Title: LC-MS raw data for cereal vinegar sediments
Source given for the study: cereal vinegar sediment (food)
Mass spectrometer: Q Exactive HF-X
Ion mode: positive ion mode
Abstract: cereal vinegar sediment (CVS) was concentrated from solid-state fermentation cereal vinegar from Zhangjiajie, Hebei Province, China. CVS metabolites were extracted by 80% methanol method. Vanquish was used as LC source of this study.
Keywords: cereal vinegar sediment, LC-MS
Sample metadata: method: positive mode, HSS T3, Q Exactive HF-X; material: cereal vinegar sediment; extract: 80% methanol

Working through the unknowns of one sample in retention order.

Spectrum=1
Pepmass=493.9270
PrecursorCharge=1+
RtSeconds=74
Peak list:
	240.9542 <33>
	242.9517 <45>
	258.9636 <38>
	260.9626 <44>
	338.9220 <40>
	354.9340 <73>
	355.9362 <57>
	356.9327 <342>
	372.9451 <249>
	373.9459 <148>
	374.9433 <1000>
Likely inorganic or metal-containing ion.

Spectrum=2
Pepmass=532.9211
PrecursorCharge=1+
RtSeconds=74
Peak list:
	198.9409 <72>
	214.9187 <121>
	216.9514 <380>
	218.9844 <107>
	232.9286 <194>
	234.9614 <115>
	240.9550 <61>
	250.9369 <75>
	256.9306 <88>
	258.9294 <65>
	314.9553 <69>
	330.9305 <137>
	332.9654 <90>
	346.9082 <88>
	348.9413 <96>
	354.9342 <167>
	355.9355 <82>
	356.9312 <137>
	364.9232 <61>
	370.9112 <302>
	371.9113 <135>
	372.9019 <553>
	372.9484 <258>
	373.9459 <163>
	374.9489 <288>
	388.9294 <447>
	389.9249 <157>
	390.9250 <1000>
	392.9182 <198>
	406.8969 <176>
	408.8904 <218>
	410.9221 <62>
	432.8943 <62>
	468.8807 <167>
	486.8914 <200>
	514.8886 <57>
Likely inorganic or metal-containing ion.

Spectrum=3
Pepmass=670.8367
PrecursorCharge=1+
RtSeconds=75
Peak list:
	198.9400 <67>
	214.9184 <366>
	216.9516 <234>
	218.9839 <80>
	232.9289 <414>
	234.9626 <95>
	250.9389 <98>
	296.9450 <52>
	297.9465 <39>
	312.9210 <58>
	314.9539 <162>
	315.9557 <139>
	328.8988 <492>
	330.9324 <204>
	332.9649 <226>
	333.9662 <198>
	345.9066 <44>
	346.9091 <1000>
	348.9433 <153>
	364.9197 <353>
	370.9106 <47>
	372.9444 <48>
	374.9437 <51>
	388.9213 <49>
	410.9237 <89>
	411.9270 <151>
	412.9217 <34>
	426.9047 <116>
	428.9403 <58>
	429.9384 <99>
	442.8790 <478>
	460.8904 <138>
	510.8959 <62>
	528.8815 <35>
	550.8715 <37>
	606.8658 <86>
Likely inorganic or metal-containing ion.

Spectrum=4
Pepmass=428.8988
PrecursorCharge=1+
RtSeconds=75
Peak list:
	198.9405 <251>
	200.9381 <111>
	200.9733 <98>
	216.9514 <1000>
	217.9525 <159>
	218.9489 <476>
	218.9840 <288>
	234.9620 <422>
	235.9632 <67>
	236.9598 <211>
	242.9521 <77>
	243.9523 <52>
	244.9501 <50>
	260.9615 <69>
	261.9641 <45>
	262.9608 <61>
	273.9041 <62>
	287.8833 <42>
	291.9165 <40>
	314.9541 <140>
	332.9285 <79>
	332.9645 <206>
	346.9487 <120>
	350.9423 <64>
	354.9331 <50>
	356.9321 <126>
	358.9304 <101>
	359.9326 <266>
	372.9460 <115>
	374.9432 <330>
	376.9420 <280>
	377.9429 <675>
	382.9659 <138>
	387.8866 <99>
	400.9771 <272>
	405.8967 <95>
Likely inorganic or metal-containing ion.

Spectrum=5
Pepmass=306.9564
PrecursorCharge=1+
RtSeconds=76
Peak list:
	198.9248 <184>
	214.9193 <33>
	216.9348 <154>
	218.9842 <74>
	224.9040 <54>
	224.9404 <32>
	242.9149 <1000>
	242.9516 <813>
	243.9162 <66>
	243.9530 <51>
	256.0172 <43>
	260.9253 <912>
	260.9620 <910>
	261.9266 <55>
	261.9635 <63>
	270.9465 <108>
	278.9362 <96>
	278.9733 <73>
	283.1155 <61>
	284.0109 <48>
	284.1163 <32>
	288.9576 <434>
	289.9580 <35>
Likely inorganic or metal-containing ion.

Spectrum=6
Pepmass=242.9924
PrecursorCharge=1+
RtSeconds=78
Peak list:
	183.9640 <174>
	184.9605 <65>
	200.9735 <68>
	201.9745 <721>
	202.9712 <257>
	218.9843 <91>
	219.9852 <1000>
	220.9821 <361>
Likely inorganic or metal-containing ion.

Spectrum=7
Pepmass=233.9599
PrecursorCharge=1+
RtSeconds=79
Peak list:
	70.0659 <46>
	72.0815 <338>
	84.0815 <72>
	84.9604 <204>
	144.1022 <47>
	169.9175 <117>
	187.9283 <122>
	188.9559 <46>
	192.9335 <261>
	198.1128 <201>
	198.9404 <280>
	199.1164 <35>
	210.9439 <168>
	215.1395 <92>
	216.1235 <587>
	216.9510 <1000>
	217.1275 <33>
Unknown.

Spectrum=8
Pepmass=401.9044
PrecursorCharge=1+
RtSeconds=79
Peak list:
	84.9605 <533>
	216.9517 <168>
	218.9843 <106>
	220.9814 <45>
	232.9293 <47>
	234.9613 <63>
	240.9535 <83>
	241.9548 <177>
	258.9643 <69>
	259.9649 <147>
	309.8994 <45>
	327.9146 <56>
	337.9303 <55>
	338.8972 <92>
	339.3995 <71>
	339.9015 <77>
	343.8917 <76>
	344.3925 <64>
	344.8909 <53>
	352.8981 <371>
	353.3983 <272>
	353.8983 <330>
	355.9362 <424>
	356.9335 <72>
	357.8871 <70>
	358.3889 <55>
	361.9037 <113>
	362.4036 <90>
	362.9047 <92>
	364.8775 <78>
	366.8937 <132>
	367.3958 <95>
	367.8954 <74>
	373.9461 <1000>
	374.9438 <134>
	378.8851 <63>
Likely inorganic or metal-containing ion.

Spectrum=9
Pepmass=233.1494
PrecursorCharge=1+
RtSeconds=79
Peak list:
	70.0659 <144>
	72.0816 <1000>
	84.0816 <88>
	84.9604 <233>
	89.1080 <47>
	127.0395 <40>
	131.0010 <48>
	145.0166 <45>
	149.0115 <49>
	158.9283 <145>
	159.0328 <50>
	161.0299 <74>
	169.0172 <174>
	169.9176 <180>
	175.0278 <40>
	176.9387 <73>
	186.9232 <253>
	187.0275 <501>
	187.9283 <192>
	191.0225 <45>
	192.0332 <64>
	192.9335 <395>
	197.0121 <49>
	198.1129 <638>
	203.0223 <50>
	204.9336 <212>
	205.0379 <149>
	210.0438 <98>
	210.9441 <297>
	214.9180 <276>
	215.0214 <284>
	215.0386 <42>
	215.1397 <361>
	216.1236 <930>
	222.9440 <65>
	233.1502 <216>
Ion formula C10H21N2O4+; adduct and structure open.

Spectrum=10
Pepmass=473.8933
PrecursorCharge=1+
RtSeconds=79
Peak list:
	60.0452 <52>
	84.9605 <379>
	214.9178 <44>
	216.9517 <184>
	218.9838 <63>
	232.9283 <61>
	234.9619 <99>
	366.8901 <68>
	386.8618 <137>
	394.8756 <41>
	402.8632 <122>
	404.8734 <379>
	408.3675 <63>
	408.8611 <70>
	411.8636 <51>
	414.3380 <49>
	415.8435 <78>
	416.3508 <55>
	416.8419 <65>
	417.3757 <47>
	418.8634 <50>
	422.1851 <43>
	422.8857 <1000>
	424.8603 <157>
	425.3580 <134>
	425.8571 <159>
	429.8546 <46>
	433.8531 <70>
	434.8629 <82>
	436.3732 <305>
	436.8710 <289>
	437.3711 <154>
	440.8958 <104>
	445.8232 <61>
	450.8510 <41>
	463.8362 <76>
Likely inorganic or metal-containing ion.

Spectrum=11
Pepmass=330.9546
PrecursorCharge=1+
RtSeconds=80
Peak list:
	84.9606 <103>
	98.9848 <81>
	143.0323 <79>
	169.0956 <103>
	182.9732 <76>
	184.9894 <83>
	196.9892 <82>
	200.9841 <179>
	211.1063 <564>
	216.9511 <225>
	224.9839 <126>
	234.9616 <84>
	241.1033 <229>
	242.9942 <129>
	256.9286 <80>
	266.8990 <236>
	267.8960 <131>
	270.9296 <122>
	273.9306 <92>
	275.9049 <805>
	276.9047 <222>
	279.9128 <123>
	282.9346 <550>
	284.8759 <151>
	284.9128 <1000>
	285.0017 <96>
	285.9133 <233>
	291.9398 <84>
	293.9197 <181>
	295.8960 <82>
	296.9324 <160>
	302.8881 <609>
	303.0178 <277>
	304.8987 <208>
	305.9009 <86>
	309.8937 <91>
Likely inorganic or metal-containing ion.

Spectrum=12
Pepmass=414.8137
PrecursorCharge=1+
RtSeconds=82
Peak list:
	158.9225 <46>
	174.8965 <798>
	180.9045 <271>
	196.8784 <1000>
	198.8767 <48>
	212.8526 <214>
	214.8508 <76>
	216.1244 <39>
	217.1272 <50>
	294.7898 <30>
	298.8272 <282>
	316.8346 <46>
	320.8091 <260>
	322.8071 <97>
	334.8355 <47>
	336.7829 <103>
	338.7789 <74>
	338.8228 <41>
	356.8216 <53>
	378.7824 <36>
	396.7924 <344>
Likely inorganic or metal-containing ion.

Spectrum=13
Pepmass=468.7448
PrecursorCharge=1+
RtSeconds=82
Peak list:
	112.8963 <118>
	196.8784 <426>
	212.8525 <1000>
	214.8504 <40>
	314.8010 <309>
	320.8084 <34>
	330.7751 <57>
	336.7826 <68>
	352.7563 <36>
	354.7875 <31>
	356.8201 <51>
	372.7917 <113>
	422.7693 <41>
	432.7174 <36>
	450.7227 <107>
Likely inorganic or metal-containing ion.

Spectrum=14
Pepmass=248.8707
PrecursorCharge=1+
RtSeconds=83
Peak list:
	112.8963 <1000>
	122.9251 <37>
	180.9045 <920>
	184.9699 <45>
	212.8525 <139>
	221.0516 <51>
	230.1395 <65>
Likely inorganic or metal-containing ion.

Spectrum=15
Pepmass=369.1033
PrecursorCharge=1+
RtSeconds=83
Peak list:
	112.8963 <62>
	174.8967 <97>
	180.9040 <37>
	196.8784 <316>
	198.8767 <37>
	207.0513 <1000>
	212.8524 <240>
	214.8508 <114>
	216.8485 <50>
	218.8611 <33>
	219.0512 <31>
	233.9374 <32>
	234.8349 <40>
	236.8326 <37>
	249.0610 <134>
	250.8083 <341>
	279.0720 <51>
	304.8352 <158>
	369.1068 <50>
Ion formula C12H23KN2NaO7+; adduct and structure open. Another ion of the same compound would help confirm this. Much of the strong signal is not assigned to this ion.

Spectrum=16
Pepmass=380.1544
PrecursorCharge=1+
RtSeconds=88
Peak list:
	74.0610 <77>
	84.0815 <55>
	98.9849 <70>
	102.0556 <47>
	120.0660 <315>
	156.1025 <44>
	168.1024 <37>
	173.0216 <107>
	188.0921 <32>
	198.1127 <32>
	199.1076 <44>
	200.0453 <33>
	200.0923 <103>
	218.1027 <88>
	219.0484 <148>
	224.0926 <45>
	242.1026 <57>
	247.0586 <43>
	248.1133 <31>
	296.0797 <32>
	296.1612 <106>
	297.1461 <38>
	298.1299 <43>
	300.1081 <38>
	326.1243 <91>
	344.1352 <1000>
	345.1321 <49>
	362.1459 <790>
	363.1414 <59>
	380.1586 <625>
Losses from the precursor: H2O to 362.1459, 2 H2O to 344.1352, C6H12O6 to 200.0923. Low-mass fragments fit 120.0660 C4H10NO3+, 84.0815 C5H10N+.
